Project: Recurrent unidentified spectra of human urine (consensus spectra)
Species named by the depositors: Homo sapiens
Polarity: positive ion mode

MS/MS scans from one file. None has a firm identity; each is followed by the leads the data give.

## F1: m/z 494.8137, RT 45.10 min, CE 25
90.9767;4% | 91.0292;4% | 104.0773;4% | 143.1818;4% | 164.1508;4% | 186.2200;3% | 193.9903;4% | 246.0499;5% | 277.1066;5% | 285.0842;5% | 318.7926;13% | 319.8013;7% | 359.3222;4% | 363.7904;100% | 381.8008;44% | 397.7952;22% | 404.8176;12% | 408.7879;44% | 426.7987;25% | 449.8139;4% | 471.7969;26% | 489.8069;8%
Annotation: Likely inorganic or metal-containing ion.

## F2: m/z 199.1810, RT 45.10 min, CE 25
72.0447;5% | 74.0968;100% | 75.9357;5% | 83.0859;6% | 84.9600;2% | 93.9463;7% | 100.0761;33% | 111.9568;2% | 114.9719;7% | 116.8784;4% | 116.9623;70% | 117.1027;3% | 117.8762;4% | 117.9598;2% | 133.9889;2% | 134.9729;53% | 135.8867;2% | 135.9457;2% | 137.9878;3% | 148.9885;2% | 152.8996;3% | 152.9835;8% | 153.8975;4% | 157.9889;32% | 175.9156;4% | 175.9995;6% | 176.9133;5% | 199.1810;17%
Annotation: Ion formula probably C11H23N2O+. This spectrum alone may not be enough to confirm it. Some main peaks are unassigned, so the spectrum may be mixed.

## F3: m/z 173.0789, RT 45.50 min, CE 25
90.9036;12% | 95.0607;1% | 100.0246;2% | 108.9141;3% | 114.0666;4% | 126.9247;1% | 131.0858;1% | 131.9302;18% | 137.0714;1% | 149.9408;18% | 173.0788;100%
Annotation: Likely inorganic or metal-containing ion.

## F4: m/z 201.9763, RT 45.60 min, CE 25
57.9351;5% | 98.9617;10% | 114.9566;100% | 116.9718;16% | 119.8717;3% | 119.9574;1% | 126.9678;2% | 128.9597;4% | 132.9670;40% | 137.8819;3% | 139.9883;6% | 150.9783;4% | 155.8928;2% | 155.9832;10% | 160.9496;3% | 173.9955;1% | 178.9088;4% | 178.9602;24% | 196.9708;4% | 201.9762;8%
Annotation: Likely inorganic or metal-containing ion.

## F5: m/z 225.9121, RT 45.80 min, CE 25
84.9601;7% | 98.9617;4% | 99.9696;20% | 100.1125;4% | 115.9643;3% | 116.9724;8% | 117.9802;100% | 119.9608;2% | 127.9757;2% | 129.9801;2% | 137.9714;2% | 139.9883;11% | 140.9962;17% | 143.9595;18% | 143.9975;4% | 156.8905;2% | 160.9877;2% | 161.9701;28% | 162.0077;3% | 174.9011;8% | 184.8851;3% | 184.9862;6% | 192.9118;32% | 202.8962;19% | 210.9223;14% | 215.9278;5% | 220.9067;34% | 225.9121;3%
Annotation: Likely inorganic or metal-containing ion.

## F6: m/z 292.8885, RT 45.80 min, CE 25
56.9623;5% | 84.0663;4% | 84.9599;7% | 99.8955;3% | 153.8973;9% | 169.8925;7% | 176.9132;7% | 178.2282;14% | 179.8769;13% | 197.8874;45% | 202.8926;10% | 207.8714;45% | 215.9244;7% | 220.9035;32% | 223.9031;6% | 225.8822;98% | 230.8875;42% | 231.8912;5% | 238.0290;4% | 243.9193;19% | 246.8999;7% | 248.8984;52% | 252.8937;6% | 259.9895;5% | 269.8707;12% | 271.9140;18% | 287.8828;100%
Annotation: Likely inorganic or metal-containing ion.

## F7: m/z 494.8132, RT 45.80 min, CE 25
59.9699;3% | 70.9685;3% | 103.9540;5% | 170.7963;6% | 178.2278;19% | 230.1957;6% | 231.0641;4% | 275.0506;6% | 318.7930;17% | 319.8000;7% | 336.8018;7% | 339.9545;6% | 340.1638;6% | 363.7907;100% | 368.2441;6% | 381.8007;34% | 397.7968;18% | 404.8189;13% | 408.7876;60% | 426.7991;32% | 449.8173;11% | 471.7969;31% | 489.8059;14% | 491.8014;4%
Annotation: Likely inorganic or metal-containing ion.

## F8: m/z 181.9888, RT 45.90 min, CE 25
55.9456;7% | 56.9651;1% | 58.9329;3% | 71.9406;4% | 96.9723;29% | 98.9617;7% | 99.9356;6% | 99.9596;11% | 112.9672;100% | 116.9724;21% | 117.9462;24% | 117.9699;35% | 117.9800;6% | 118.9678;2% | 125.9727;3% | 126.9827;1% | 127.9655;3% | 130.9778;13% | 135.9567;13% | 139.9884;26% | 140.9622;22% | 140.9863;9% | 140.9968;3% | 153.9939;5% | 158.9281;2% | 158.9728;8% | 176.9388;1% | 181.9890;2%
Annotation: Likely inorganic or metal-containing ion.

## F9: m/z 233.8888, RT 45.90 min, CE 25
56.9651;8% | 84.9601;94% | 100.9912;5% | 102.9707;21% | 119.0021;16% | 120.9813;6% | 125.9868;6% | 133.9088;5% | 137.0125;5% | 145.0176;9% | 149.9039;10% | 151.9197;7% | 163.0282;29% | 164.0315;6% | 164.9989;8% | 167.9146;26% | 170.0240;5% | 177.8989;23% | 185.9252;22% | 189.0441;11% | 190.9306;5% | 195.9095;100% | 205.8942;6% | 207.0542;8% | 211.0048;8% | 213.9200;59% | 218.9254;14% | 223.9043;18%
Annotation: Likely inorganic or metal-containing ion.

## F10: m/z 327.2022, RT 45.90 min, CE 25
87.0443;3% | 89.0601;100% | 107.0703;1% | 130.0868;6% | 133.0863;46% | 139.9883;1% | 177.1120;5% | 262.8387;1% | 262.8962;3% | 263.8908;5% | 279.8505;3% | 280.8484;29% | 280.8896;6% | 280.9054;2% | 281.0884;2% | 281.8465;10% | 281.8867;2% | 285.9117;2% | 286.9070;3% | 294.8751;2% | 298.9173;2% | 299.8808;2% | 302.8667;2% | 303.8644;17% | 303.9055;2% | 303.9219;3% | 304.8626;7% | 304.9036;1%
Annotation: Tentatively heptaethylene glycol, OCCOCCOCCOCCOCCOCCOCCO (C14H30O8, [M+H]+).
Chance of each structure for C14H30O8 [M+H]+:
- heptaethylene glycol, OCCOCCOCCOCCOCCOCCOCCO, p=0.62
- not listed, p=0.38
Annotated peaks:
- m/z 177.1120 C8H17O4+ loss of C6H14O4
- m/z 133.0863 C6H13O3+ loss of C8H18O5
- m/z 89.0601 C4H9O2+

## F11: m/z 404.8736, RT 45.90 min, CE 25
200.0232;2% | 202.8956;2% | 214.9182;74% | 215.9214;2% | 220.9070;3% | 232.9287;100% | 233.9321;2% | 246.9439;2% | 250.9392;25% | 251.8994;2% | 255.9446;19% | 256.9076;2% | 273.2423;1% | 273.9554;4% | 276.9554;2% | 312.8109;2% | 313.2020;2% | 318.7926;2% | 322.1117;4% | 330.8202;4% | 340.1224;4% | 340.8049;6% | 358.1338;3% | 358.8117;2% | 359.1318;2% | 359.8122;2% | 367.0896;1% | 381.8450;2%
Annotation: Likely inorganic or metal-containing ion.

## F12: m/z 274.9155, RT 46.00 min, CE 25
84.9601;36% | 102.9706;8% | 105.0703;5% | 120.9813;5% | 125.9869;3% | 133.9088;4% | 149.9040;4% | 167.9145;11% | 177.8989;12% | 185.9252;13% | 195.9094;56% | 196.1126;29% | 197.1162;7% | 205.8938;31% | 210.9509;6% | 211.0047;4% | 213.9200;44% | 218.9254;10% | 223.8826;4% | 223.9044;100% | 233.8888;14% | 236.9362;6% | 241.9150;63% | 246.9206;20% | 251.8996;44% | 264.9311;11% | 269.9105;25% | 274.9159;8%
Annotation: Likely inorganic or metal-containing ion.

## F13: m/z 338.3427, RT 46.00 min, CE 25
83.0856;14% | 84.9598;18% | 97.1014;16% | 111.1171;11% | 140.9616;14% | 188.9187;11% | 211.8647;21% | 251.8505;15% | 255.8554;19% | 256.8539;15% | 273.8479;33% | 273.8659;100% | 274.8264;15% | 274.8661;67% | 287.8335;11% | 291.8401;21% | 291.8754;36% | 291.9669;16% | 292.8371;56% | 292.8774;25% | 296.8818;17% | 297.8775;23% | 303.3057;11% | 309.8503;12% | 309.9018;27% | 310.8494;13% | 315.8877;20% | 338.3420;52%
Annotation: Precursor loses H2O + NH3 to 303.3057. Small ions: 111.1171 C8H15+, 97.1014 C7H13+, 83.0856 C6H11+.

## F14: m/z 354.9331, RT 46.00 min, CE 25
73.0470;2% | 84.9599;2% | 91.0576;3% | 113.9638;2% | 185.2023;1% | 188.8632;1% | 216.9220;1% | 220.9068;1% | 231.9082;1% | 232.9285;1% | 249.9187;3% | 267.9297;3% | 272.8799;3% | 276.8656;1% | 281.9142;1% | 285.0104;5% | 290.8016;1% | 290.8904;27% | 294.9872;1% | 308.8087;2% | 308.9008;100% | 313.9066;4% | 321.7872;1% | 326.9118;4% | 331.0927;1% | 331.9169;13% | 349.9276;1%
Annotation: Likely inorganic or metal-containing ion.

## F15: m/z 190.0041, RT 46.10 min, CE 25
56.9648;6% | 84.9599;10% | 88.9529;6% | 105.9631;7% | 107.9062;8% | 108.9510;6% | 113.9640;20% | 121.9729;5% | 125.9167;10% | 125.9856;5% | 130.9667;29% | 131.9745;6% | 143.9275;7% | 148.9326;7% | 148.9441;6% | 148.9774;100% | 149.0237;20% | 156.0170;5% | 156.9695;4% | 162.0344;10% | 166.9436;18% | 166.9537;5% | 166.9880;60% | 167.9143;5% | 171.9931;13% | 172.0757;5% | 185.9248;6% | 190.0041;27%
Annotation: Likely inorganic or metal-containing ion.
